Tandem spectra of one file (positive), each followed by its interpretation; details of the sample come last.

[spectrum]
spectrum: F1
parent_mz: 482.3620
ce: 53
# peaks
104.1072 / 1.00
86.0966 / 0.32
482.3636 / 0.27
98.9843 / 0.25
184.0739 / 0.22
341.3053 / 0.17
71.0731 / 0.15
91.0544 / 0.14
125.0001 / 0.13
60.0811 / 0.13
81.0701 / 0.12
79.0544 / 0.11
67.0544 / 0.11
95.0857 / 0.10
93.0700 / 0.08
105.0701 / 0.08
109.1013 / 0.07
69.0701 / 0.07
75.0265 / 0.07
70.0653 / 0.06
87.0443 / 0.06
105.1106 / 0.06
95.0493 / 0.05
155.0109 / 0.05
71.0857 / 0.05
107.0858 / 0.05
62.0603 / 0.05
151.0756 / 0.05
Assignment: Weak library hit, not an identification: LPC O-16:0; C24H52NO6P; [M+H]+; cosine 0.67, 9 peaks. Candidate ion formulas, none certain: C24H53NO6P+ (97% of fragment height). The first would be C24H52NO6P as [M+H]+. Assuming C24H53NO6P+: assigned ions: 104.1072 C5H14NO+, 98.9843 H4O4P+, 86.0966 C5H12N+. The spectrum may be mixed. Retention time: 4.0 min.

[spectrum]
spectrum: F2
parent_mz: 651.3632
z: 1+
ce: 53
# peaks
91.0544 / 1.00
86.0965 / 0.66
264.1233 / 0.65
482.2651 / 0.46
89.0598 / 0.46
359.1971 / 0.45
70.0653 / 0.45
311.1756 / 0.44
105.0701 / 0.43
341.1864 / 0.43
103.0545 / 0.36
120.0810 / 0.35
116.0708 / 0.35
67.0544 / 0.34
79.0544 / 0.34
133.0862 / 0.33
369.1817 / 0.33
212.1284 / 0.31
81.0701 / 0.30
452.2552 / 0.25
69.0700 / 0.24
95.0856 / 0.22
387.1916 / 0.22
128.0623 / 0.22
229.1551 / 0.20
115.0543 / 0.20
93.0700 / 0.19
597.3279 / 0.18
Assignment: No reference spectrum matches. Candidate ion formulas, none certain: C35H52N2NaO8+ (100% of fragment height). Small ions: 105.0701 C8H9+, 91.0544 C7H7+, 89.0598 C4H9O2+, 86.0965 C5H12N+, 70.0653 C4H8N+. Possible markers: 91.0544 (benzyl or tropylium), 89.0598 (polyethylene glycol unit), 86.0965 (leucine or isoleucine immonium). Retention time: 4.0 min.

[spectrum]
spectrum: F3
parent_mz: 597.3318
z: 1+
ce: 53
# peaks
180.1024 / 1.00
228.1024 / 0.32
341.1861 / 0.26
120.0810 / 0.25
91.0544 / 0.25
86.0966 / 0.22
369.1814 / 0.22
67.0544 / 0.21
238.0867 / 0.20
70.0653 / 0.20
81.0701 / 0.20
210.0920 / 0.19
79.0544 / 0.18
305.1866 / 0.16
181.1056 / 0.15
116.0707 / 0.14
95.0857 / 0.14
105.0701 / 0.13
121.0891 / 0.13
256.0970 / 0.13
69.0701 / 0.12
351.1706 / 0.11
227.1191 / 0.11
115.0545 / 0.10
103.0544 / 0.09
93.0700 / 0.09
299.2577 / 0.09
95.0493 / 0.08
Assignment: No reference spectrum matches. No formula scored well. Small ions: 120.0810 C8H10N+, 91.0544 C7H7+, 86.0966 C5H12N+, 70.0653 C4H8N+, 67.0544 C5H7+. Possible markers: 120.0810 (phenylalanine immonium), 91.0544 (benzyl or tropylium), 86.0966 (leucine or isoleucine immonium). Retention time: 4.0 min.

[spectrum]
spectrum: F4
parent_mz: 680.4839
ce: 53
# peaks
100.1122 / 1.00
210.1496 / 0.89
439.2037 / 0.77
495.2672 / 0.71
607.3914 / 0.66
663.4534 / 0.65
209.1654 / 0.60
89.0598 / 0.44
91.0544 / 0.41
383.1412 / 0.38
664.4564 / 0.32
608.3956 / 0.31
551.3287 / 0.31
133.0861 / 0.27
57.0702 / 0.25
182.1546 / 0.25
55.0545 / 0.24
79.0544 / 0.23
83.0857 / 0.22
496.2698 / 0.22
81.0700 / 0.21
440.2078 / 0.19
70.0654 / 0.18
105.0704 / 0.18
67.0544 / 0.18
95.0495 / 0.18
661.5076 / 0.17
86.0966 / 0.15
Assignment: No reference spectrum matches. No formula scored well. Small ions: 133.0861 C6H13O3+, 100.1122 C6H14N+, 91.0544 C7H7+, 89.0598 C4H9O2+, 57.0702 C4H9+. Possible markers: 133.0861 (polyethylene glycol unit), 91.0544 (benzyl or tropylium), 89.0598 (polyethylene glycol unit). The spectrum may be mixed. Retention time: 4.0 min.

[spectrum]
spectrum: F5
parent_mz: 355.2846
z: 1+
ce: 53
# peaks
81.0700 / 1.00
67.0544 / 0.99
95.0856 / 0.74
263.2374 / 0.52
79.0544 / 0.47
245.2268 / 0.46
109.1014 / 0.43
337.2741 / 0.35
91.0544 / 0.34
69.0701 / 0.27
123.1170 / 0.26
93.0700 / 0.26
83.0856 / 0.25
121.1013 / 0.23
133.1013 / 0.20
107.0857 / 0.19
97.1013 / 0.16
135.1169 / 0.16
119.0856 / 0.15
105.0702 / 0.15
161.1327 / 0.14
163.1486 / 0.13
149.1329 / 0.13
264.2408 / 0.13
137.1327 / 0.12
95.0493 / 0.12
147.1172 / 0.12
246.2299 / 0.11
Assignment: Ion C21H39O4+, likely [M+H]+ of C21H38O4; structure open. Estimated probability 0.96. Retention time: 4.1 min.

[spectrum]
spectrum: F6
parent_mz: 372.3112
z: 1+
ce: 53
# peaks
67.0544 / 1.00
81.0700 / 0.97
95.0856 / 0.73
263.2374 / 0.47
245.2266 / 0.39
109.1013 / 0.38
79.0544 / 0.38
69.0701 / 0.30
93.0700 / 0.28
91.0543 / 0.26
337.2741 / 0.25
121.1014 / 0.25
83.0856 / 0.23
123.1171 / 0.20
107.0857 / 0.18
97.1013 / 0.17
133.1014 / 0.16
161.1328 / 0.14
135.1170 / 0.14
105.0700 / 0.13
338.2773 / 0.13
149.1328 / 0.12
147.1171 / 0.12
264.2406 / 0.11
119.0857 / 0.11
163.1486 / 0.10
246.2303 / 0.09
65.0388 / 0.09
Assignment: A weak lead: MG 18:2, C21H38O4, [M+NH4]+. Estimated probability 0.51. Retention time: 4.1 min.

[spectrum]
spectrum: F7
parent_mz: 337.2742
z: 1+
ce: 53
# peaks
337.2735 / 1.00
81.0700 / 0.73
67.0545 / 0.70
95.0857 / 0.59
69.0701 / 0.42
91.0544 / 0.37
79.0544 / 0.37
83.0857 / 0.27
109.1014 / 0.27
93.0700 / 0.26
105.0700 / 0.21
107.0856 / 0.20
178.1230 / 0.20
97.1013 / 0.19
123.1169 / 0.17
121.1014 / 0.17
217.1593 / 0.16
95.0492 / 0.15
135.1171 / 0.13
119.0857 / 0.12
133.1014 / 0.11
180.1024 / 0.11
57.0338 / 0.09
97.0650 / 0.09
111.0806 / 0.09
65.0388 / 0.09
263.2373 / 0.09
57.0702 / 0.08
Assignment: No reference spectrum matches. No formula scored well. Small ions: 95.0857 C7H11+, 91.0544 C7H7+, 81.0700 C6H9+, 69.0701 C5H9+, 67.0545 C5H7+. Possible markers: 91.0544 (benzyl or tropylium). Retention time: 4.1 min.

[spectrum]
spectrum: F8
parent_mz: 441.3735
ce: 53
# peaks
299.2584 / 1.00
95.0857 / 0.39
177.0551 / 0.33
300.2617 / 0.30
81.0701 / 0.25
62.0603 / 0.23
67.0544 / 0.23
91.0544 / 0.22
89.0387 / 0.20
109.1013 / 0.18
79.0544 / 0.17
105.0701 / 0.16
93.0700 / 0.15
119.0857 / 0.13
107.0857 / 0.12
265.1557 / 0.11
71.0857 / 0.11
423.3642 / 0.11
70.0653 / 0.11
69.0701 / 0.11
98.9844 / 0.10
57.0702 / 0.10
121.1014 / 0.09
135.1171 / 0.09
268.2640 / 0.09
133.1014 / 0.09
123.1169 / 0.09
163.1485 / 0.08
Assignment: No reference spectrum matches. No formula scored well. Small ions: 95.0857 C7H11+, 91.0544 C7H7+, 81.0701 C6H9+, 67.0544 C5H7+, 62.0603 C2H8NO+. Possible markers: 91.0544 (benzyl or tropylium). The spectrum may be mixed. Retention time: 4.1 min.

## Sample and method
Study organism: Mus musculus
Instrument: Thermo Q Exactive Orbitrap
Study design: Germ-free NOD mice were colonized with stool microbiota from human trial participants who did or did not respond to short-chain fatty acid biotherapy. Stool metabolomes of the pups were compared between mice receiving responder and non-responder microbiota.
Run details: material: Feces; chromatography: HILIC; Merck SeQuant ZIC-pHILIC (150 x 2.1mm,5um)
Data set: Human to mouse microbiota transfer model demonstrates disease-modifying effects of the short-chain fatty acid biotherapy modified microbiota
